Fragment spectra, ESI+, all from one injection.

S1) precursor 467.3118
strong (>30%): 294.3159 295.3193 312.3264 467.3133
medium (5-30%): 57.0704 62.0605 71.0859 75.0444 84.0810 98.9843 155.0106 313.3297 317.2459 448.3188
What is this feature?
Fragments with one fitting formula: 84.0810 C5H10N+, 75.0444 C3H7O2+, 71.0859 C5H11+, 62.0605 C2H8NO+, 57.0704 C4H9+. RT = 5.7 min

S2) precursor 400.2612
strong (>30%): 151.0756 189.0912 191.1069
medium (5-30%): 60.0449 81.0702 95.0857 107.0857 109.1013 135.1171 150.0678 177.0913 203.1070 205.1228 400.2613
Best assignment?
Ranked ion formulas (unconfirmed): C21H39NO4P+, score 0.72. If C21H39NO4P+: fragments: 135.1171 C10H15+, 109.1013 C8H13+, 107.0857 C8H11+, 95.0857 C7H11+, 81.0702 C6H9+, 60.0449 C2H6NO+. RT = 5.7 min

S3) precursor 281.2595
strong (>30%): 238.2532 [C16H32N+] 281.2592 [C17H33N2O+ precursor]
medium (5-30%): 57.0704 [C4H9+] 67.0546 [C5H7+] 69.0703 [C5H9+] 71.0859 [C5H11+] 81.0702 [C6H9+] 83.0858 [C6H11+] 95.0857 [C7H11+] 109.1015 [C8H13+] 123.1169 [C9H15+] 169.1338 [C9H17N2O+] 182.1905 [C12H24N+] 183.1492 [C10H19N2O+]
Annotation?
Tentative composition C17H33N2O+. A better scan would help confirm this. RT = 5.7 min

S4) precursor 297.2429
strong (>30%): 67.0547 [C5H7+] 69.0703 [C5H9+] 71.0859 [C5H11+] 81.0701 [C6H9+] 93.0700 [C7H9+] 95.0856 [C7H11+] 107.0857 [C8H11+] 109.1014 [C8H13+] 121.1014 135.1170 [C10H15+] 153.1276 [C10H17O+] 183.1382 [C11H19O2+] 261.2218 [C18H29O+] 279.2323 [C18H31O2+]
Identity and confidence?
Tentatively the lipid FA 18:1;O2 (C18H34O4, [M+H-H2O]+). RT = 5.7 min

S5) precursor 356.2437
strong (>30%): 95.0857 [C7H11+] 177.0912 [C11H13O2+]
medium (5-30%): 57.0340 [C3H5O+] 62.0605 67.0547 [C5H7+] 69.0703 [C5H9+] 75.0444 [C3H7O2+] 81.0702 [C6H9+] 83.0857 [C6H11+] 97.1013 [C7H13+] 109.1013 [C8H13+] 111.1170 [C8H15+] 123.1170 [C9H15+] 178.0947
What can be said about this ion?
Likely Piperonyl butoxide, CCCCOCCOCCOCc1cc2c(cc1CCC)OCO2 or a close isomer (C19H30O5, [M+NH4]+). RT = 5.7 min.
Possible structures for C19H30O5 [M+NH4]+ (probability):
- Piperonyl butoxide, CCCCOCCOCCOCc1cc2c(cc1CCC)OCO2, p=0.45
- CCCCC(O)(COCCO)Cc1cc2c(cc1CCC)OCO2, p=0.05
- none of these, p=0.50

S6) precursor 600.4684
strong (>30%): 89.0599 [C4H9O2+] 133.0862 [C6H13O3+]
medium (5-30%): 90.0632 177.1124 [C8H17O4+] 415.2543 [C18H39O10+]
weak (<5%): 87.0443 [C4H7O2+] 313.1554 314.1586
Which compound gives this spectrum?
Likely Polidocanol, CCCCCCCCCCCCOCCOCCOCCOCCOCCOCCOCCOCCOCCO or a close isomer (C30H62O10, [M+NH4]+). Likely class: Organooxygen compounds. RT = 5.7 min.
Possible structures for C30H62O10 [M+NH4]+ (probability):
- Polidocanol, CCCCCCCCCCCCOCCOCCOCCOCCOCCOCCOCCOCCOCCO, p=0.85
- none of these, p=0.15

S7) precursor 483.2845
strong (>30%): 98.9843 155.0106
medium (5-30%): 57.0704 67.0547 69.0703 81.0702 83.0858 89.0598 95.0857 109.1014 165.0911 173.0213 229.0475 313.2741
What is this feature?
Fragments with one fitting formula: 109.1014 C8H13+, 95.0857 C7H11+, 89.0598 C4H9O2+, 83.0858 C6H11+, 81.0702 C6H9+, 69.0703 C5H9+, 67.0547 C5H7+, 57.0704 C4H9+. RT = 5.7 min

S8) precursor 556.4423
strong (>30%): 89.0599 [C4H9O2+] 133.0861 [C6H13O3+]
medium (5-30%): 177.1124 [C8H17O4+] 371.2279 [C16H35O9+]
What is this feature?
Likely Octaethylene glycol monododecyl ether, CCCCCCCCCCCCOCCOCCOCCOCCOCCOCCOCCOCCO or a close isomer (C28H58O9, [M+NH4]+). Likely class: Organooxygen compounds. RT = 5.7 min.
Possible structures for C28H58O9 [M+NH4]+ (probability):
- Octaethylene glycol monododecyl ether, CCCCCCCCCCCCOCCOCCOCCOCCOCCOCCOCCOCCO, p=0.74
- none of these, p=0.26

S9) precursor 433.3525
strong (>30%): 57.0341 [C3H5O+] 67.0547 [C5H7+] 69.0703 [C5H9+] 75.0444 [C3H7O2+] 81.0702 [C6H9+] 83.0858 [C6H11+] 95.0857 [C7H11+] 97.1014 [C7H13+] 109.1014 [C8H13+] 123.1170 [C9H15+]
medium (5-30%): 55.0548 [C4H7+] 57.0704 [C4H9+] 71.0860 [C5H11+] 111.1170 [C8H15+]
Which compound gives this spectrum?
Likely formula C24H48O6 ([M+H]+, ion C24H49O6+). RT = 5.8 min

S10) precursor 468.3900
strong (>30%): 89.0599 133.0861 283.1755 [C12H27O7+]
medium (5-30%): 177.1123 284.1789
What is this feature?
Likely formula C24H50O7 ([M+NH4]+, ion C24H54NO7+). Likely class: Organooxygen compounds. RT = 5.8 min.
Possible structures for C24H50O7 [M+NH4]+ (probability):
- Hexaethylene glycol monododecyl ether, CCCCCCCCCCCCOCCOCCOCCOCCOCCOCCO, p=0.38
- CCCCCCCCCCC(C)OCCOCCOCCOCCOCCOCCO (in silico), p=0.05
- none of these, p=0.57

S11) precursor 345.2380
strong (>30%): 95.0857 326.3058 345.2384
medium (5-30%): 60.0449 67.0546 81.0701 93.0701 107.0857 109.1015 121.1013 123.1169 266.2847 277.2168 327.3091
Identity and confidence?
Fragments with one fitting formula: 123.1169 C9H15+, 109.1015 C8H13+, 107.0857 C8H11+, 95.0857 C7H11+, 93.0701 C7H9+, 81.0701 C6H9+, 67.0546 C5H7+, 60.0449 C2H6NO+. RT = 5.8 min

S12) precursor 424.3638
strong (>30%): 69.0703 [C5H9+] 89.0599 133.0861 149.0964 [C10H13O+] 189.1276 [C13H17O+] 239.1493 [C10H23O6+]
medium (5-30%): 81.0701 [C6H9+] 93.0700 [C7H9+] 95.0857 [C7H11+] 107.0857 [C8H11+] 109.1014 [C8H13+] 121.1014 123.1170 [C9H15+] 147.1171 [C11H15+]
What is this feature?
Tentatively Laureth-5, CCCCCCCCCCCCOCCOCCOCCOCCOCCO or a related isomer (C22H46O6, [M+NH4]+). RT = 5.8 min.
Possible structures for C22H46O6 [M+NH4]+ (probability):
- Laureth-5, CCCCCCCCCCCCOCCOCCOCCOCCOCCO, p=0.30
- CCCCCCCCCCC(C)OCCOCCOCCOCCOCCO, p=0.11
- none of these, p=0.59

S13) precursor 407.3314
strong (>30%): 149.0964 [C10H13O+] 189.1276 [C13H17O+]
medium (5-30%): 69.0703 [C5H9+] 81.0702 [C6H9+] 93.0701 [C7H9+] 95.0857 [C7H11+] 109.1014 [C8H13+] 121.1014 123.1170 [C9H15+] 135.1170 [C10H15+] 149.1327 [C11H17+] 163.1121 [C11H15O+] 175.1120 [C12H15O+] 203.1434 [C14H19O+]
Which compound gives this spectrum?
Tentative composition C29H43O+. This ion alone may not settle the call. RT = 5.8 min

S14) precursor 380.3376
strong (>30%): 89.0599 133.0862 195.1230 [C8H19O5+]
medium (5-30%): 107.0704 [C4H11O3+] 151.0967 [C6H15O4+] 177.1124 196.1263
weak (<5%): 90.0632 134.0895
Best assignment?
Tentatively 3,6,9,12-Tetraoxatetracosan-1-ol, CCCCCCCCCCCCOCCOCCOCCOCCO or a related isomer (C20H42O5, [M+NH4]+). Likely class: Organooxygen compounds. RT = 5.8 min.
Possible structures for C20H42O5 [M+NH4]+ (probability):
- 3,6,9,12-Tetraoxatetracosan-1-ol, CCCCCCCCCCCCOCCOCCOCCOCCO, p=0.69
- 2-[2-[2-(2-dodecan-2-yloxyethoxy)ethoxy]ethoxy]ethanol, CCCCCCCCCCC(C)OCCOCCOCCOCCO, p=0.09
- 2-[2-[2-(2-dodecan-3-yloxyethoxy)ethoxy]ethoxy]ethanol, CCCCCCCCCC(CC)OCCOCCOCCOCCO, p=0.06
- none of these, p=0.16

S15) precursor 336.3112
strong (>30%): 89.0599 151.0968 [C6H15O4+]
medium (5-30%): 133.0862 152.1000
weak (<5%): 107.0704 [C4H11O3+] 264.2690 [C18H34N+]
Best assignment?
Likely Triethylene Glycol Monododecyl Ether, CCCCCCCCCCCCOCCOCCOCCO or a close isomer (C18H38O4, [M+NH4]+). Likely class: Organooxygen compounds. RT = 5.8 min.
Possible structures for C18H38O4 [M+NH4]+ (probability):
- Triethylene Glycol Monododecyl Ether, CCCCCCCCCCCCOCCOCCOCCO, p=0.78
- 2-[2-(2-dodecan-2-yloxyethoxy)ethoxy]ethanol, CCCCCCCCCCC(C)OCCOCCOCCO, p=0.05
- 2-[2-(2-dodecan-3-yloxyethoxy)ethoxy]ethanol, CCCCCCCCCC(CC)OCCOCCOCCO, p=0.04
- none of these, p=0.13

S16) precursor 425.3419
strong (>30%): 69.0703 [C5H9+] 81.0702 [C6H9+] 89.0599 109.1014 [C8H13+] 133.0862 149.0964 [C10H13O+] 165.0913 [C10H13O2+] 189.1276 [C13H17O+] 239.1493
medium (5-30%): 93.0700 [C7H9+] 95.0856 [C7H11+] 121.1014 123.1170 [C9H15+] 147.1171 [C11H15+]
Best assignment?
Tentatively alpha-Tocotrienol, CC(C)=CCCC(C)=CCCC(C)=CCCC1(C)CCc2c(C)c(O)c(C)c(C)c2O1 (C29H44O2, [M+H]+). RT = 5.8 min.
Possible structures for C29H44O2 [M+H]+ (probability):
- alpha-Tocotrienol, CC(C)=CCCC(C)=CCCC(C)=CCCC1(C)CCc2c(C)c(O)c(C)c(C)c2O1, p=0.51
- C=CC(=C(C)CCC=C(C)CCCC(C)C)C1(C)CCc2c(C)c(O)c(C)c(C)c2O1, p=0.04
- CCC(C)=CCCC(C)=CCCC(C)=CCCC1CCc2c(C)c(O)c(C)c(C)c2O1, p=0.03
- none of these, p=0.42

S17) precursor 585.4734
strong (>30%): 81.0701 [C6H9+] 95.0857 [C7H11+] 107.0857 [C8H11+] 109.1013 [C8H13+] 121.1014 123.1169 [C9H15+] 133.1013 [C10H13+] 135.1169 [C10H15+] 279.2324 [C18H31O2+] 297.2431 [C18H33O3+]
medium (5-30%): 67.0547 [C5H7+] 83.0858 [C6H11+] 161.1328 [C12H17+] 165.0913 [C10H13O2+]
What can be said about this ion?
Tentative composition C34H65O7+. RT = 5.9 min

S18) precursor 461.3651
strong (>30%): 151.0757 [C9H11O2+] 165.0913 [C10H13O2+]
medium (5-30%): 69.0703 [C5H9+] 81.0702 [C6H9+] 93.0701 [C7H9+] 95.0858 [C7H11+] 109.1014 [C8H13+] 123.1171 [C9H15+] 149.0964 [C10H13O+] 152.0791 166.0946 189.1275 [C13H17O+] 191.1070 [C12H15O2+] 205.1227 [C13H17O2+]
Annotation?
Tentatively 13'-carboxy-alpha-tocopherol, Cc1c(C)c2c(c(C)c1O)CCC(C)(CCCC(C)CCCC(C)CCCC(C)C(=O)O)O2 or a related isomer (C29H48O4, [M+H]+). Likely class: Prenol lipids. RT = 5.9 min.
Possible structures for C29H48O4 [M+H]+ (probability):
- 13'-carboxy-alpha-tocopherol, Cc1c(C)c2c(c(C)c1O)CCC(C)(CCCC(C)CCCC(C)CCCC(C)C(=O)O)O2, p=0.46
- none of these, p=0.54

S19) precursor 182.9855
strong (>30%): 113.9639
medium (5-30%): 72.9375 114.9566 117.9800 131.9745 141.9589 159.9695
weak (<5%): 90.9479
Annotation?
Reads as inorganic or metal-containing ion. RT = 5.9 min

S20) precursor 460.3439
strong (>30%): 81.0702 [C6H9+] 149.0965 [C10H13O+] 151.0757 [C9H11O2+] 165.0913 [C10H13O2+] 189.1277 [C13H17O+] 191.1069 [C12H15O2+]
medium (5-30%): 95.0857 [C7H11+] 107.0857 [C8H11+] 109.1014 [C8H13+] 119.0859 [C9H11+] 121.1014 123.1170 [C9H15+] 147.1173 [C11H15+] 205.1228 [C13H17O2+]
Best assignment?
Tentatively COc1cc(C)c2c(c1)CCC(C)(CCC=C(C)CCC=C(C)CCCC(C)C(=O)O)O2 or a related isomer (C28H42O4, [M+NH4]+). Likely class: Prenol lipids. RT = 5.9 min

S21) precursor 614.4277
strong (>30%): 123.0443 [C7H7O2+]
medium (5-30%): 57.0705 [C4H9+] 89.0599 124.0478 133.0862 147.0446 [C9H7O2+] 343.2226 403.3579 [C27H47O2+] 404.3614 421.3688 [C27H49O3+]
Identity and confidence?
Tentative composition C33H60NO9+. RT = 5.9 min

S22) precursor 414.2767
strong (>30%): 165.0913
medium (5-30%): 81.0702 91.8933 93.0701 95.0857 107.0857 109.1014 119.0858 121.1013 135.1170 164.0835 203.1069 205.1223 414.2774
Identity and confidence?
Fragments with one fitting formula: 165.0913 C10H13O2+, 135.1170 C10H15+, 119.0858 C9H11+, 109.1014 C8H13+, 107.0857 C8H11+, 95.0857 C7H11+, 93.0701 C7H9+, 81.0702 C6H9+. Ranked ion formulas (unconfirmed): C22H41NO4P+, score 0.14. RT = 5.9 min

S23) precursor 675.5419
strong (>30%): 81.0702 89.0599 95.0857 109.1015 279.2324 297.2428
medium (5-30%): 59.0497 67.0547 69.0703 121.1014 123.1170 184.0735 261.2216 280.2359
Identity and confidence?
Ranked ion formulas (unconfirmed): C38H75O9+, score 0.87. Top candidate: [M+H]+ of C38H74O9. If C38H75O9+: fragments: 297.2428 C18H33O3+, 279.2324 C18H31O2+, 261.2216 C18H29O+, 123.1170 C9H15+, 109.1015 C8H13+, 95.0857 C7H11+, 81.0702 C6H9+, 69.0703 C5H9+, 67.0547 C5H7+, 59.0497 C3H7O+. RT = 5.9 min

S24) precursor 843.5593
strong (>30%): 86.0966 [C5H12N+] 244.1296 [C10H18N3O4+]
medium (5-30%): 59.0497 [C3H7O+] 69.0339 [C4H5O+] 70.0655 [C4H8N+] 89.0599 120.0809 [C8H10N+] 130.0500 [C5H8NO3+] 147.0766 [C5H11N2O3+] 245.1330 343.2229 [C17H31N2O5+]
Annotation?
Tentative composition C45H75N6O9+. RT = 5.9 min

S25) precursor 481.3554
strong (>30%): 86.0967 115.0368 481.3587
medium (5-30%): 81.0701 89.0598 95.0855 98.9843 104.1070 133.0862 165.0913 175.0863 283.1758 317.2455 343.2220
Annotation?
Fragments with one fitting formula: 165.0913 C10H13O2+, 133.0862 C6H13O3+, 104.1070 C5H14NO+, 95.0855 C7H11+, 89.0598 C4H9O2+, 86.0967 C5H12N+, 81.0701 C6H9+. Possible markers: 133.0862 (polyethylene glycol unit), 89.0598 (polyethylene glycol unit), 86.0967 (leucine or isoleucine immonium). RT = 5.9 min

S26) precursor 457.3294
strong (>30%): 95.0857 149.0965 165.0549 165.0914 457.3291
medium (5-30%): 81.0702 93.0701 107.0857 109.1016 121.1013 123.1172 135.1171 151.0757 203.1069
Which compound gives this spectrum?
Fragments with one fitting formula: 165.0914 C10H13O2+, 151.0757 C9H11O2+, 149.0965 C10H13O+, 135.1171 C10H15+, 123.1172 C9H15+, 109.1016 C8H13+, 107.0857 C8H11+, 95.0857 C7H11+, 93.0701 C7H9+, 81.0702 C6H9+. Ranked ion formulas (unconfirmed): C27H46NaO4+, score 0.16. RT = 5.9 min

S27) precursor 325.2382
strong (>30%): 62.0605 81.0702 [C6H9+] 125.0963 [C8H13O+]
medium (5-30%): 55.0184 [C3H3O+] 67.0547 [C5H7+] 69.0703 [C5H9+] 83.0858 [C6H11+] 95.0856 [C7H11+] 97.1014 [C7H13+] 109.1014 [C8H13+] 151.1121 [C10H15O+] 193.1227 [C12H17O2+] 194.1261 275.2010 [C18H27O2+]
Identity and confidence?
Likely formula C19H32O4 ([M+H]+, ion C19H33O4+). RT = 5.9 min

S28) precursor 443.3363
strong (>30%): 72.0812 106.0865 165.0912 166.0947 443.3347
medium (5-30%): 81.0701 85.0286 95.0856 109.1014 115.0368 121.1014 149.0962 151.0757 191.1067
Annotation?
Fragments with one fitting formula: 165.0912 C10H13O2+, 151.0757 C9H11O2+, 149.0962 C10H13O+, 109.1014 C8H13+, 106.0865 C4H12NO2+, 95.0856 C7H11+, 85.0286 C4H5O2+, 81.0701 C6H9+, 72.0812 C4H10N+. RT = 5.9 min

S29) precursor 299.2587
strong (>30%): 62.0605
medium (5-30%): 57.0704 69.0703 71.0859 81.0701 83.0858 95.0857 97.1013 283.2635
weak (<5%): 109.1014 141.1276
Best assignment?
Ion formula C18H35O3+; adduct and structure open. A better scan would help confirm this. Some main peaks are unassigned, so the spectrum may be mixed. RT = 5.9 min

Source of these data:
Sample origin: Mus musculus
Mass spectrometer: Q Exactive
Study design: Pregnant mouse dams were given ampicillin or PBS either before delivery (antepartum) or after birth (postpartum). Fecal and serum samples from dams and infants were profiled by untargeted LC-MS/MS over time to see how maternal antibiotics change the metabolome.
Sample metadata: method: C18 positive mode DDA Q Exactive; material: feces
Study: Maternal Infant Mouse Antibiotics
